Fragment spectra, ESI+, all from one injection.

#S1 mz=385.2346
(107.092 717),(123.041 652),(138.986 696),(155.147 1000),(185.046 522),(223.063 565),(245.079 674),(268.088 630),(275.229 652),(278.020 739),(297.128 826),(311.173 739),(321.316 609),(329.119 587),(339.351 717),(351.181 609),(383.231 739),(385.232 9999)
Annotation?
The ion is C22H34NaO4+. This ion alone may not settle the call. It comes off at 5.6 min.

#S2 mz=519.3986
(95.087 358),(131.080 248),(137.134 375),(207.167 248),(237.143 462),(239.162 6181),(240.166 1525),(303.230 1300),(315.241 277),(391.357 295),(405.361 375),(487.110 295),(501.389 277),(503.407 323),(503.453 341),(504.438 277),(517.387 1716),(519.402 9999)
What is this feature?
Tentative composition C32H55O5+. This scan alone may not settle the call. It comes off at 5.8 min.
Annotated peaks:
239.162: C14H23O3+
303.230: C20H31O2+
391.357: C26H47O2+ (C6H8O3 lost)
501.389: C32H53O4+ (H2O lost)
519.402: C32H55O5+ precursor

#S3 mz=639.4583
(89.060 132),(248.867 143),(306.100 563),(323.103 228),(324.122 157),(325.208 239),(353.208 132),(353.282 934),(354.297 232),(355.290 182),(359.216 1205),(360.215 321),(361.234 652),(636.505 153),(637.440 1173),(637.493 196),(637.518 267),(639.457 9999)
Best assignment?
Tentative composition C38H64NaO6+. This scan alone may not settle the call. It comes off at 5.8 min.

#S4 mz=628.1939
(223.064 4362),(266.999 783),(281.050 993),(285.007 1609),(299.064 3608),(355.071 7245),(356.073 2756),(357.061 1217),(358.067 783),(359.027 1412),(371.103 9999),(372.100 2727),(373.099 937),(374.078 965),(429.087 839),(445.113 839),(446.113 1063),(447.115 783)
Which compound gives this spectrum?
Reads as siloxane background ion. It comes off at 5.7 min.

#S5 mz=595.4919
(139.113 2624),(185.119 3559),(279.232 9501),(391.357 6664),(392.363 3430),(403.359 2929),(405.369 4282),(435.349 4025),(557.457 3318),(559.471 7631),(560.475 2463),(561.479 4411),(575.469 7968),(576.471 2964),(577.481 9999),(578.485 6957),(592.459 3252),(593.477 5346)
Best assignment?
Tentative composition C36H67O6+. It comes off at 5.7 min.
Annotated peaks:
139.113: C9H15O+
279.232: C18H31O2+
391.357: C26H47O2+
403.359: C27H47O2+ (C9H20O4 lost)
405.369: C27H49O2+ (C9H18O4 lost)
435.349: C27H47O4+ (C9H20O2 lost)
559.471: C36H63O4+ (2 H2O lost)
577.481: C36H65O5+ (H2O lost)

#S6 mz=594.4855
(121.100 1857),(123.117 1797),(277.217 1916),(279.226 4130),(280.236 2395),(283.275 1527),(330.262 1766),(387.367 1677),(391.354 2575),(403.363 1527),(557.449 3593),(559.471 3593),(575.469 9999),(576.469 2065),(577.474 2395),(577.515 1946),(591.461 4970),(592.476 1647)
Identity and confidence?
Mass differences fit H2O to 576.469. Fragments with one fitting formula: 123.117 C9H15+. It comes off at 5.6 min.

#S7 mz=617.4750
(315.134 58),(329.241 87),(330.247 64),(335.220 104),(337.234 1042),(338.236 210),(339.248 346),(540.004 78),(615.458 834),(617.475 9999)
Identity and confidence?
Ion C36H66NaO6+, likely [M+Na]+ of C36H66O6; structure open. It comes off at 5.8 min.
Annotated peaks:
329.241: C20H34NaO2+
617.475: C36H66NaO6+ precursor

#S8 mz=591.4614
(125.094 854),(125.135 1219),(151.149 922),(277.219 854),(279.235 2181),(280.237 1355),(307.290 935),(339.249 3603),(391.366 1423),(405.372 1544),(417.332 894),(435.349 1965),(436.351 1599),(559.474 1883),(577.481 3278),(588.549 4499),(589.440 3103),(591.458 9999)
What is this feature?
Tentative composition C36H63O6+. This scan alone may not settle the call. It comes off at 5.8 min.

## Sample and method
Species: Homo sapiens
Instrument: maXis
Study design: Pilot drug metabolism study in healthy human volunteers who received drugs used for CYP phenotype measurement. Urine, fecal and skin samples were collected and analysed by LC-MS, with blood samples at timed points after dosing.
Dataset: DrugMetabolism
Keywords: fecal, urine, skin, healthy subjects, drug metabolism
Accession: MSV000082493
